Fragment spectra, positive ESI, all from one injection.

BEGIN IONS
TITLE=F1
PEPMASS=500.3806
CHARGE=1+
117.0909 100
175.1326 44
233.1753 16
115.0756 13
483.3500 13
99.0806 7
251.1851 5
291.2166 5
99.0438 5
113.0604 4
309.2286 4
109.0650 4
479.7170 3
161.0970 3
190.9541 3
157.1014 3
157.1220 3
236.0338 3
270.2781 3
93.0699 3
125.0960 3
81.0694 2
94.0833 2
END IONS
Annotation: Likely PPG (8), CC(O)COC(C)COC(C)COC(C)COC(C)COC(C)COC(C)COC(C)CO (C24H50O9, [M+NH4]+). Likely class: Organooxygen compounds. Retention 4.3 min.
Chance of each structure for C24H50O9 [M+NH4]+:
- PPG (8), CC(O)COC(C)COC(C)COC(C)COC(C)COC(C)COC(C)COC(C)CO, p=0.76
- OCCCOCCCOCCCOCCCOCCCOCCCOCCCOCCCO, p=0.05
- CC(O)COC(C)COC(C)COC(C)COCC(C)OCC(C)OCC(C)OCC(C)O, p=0.04
- not listed, p=0.15

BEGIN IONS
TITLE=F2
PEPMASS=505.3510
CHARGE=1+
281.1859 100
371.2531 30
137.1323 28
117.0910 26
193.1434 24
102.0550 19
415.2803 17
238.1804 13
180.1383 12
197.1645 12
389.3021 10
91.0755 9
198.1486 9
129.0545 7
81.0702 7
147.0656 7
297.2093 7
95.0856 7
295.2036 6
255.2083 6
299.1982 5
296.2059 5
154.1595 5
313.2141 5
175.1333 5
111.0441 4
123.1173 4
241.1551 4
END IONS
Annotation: Tentative composition C30H49O6+. This spectrum alone may not be enough to confirm it. Retention 4.3 min.

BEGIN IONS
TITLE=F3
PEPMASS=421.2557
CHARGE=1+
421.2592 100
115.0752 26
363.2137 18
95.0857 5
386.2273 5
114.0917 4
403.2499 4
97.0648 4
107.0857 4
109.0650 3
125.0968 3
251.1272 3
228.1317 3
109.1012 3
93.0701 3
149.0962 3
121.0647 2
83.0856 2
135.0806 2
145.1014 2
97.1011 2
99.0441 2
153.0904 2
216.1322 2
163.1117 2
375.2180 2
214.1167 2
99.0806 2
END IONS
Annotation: Fragments with one fitting formula: 115.0752 C6H11O2+, 114.0917 C6H12NO+, 107.0857 C8H11+, 97.0648 C6H9O+, 95.0857 C7H11+. Retention 4.4 min.

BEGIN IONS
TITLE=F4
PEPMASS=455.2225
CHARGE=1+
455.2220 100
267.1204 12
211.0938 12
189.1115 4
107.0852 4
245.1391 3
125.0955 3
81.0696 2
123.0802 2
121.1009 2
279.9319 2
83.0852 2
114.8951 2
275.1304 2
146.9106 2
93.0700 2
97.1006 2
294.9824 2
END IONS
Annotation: Fragments with one fitting formula: 123.0802 C8H11O+, 121.1009 C9H13+, 107.0852 C8H11+, 83.0852 C6H11+, 81.0696 C6H9+. Retention 4.3 min.

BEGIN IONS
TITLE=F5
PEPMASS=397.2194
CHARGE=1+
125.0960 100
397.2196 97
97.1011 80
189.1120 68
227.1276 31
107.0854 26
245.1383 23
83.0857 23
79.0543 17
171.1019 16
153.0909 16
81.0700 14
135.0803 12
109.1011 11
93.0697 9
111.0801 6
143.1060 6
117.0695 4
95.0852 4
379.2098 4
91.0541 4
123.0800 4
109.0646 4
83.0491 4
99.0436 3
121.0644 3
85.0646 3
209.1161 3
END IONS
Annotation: Tentative composition C19H34NaO7+. Another ion of the same compound would help confirm this. Retention 4.3 min.

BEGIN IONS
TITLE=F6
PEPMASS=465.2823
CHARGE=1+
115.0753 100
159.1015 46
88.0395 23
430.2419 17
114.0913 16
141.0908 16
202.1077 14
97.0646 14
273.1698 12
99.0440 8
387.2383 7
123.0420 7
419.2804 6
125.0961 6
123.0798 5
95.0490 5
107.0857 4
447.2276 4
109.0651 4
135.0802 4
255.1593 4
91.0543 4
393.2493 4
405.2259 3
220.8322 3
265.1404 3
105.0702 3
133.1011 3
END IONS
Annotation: Fragments with one fitting formula: 159.1015 C8H15O3+, 141.0908 C8H13O2+, 115.0753 C6H11O2+, 114.0913 C6H12NO+, 88.0395 C3H6NO2+. Retention 4.4 min.

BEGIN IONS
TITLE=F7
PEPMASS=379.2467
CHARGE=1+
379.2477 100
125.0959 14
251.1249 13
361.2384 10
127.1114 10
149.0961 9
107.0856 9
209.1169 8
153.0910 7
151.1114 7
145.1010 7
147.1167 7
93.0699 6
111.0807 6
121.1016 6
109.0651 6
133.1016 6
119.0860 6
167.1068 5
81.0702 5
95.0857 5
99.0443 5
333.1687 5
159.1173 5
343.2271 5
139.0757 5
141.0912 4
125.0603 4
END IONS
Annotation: Ion C22H35O5+, likely [M+H]+ of C22H34O5; structure open. Retention 4.4 min.

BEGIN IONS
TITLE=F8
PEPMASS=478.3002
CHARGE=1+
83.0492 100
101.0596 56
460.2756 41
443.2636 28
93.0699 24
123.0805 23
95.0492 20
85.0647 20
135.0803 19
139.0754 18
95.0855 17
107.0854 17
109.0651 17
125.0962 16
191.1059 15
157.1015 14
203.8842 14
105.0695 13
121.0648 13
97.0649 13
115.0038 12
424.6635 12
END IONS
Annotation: Ion C23H44NO9+, likely [M+NH4]+ of C23H40O9; structure open. Retention 4.3 min.

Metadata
Species named by the depositors: Homo sapiens
Acquired on: Q Exactive
Setting: house
Material: surface swab
Extract: ethanol
Project: Homechem LCMS data
